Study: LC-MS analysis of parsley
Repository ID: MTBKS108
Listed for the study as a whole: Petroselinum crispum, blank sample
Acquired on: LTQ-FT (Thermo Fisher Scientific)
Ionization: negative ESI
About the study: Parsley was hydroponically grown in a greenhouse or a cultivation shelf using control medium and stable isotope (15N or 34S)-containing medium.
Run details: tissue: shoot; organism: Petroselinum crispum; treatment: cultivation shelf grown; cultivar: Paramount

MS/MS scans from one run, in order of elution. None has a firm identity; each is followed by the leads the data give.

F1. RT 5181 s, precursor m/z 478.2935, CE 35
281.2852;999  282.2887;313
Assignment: Tentatively the lipid LPE 18:1 (C23H46NO7P, [M-H]-). A better scan would help confirm this.
Assigned peaks: 281.2852 = C19H37O-

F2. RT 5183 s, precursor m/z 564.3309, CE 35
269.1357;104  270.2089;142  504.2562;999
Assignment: Ion formula probably C27H51NO9P-. Some main peaks are unassigned, so the spectrum may be mixed.

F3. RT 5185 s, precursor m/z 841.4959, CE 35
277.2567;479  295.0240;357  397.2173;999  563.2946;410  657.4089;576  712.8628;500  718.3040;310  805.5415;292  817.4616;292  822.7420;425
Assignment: Ion formula probably C44H73O15-. Some main peaks are unassigned, so the spectrum may be mixed.
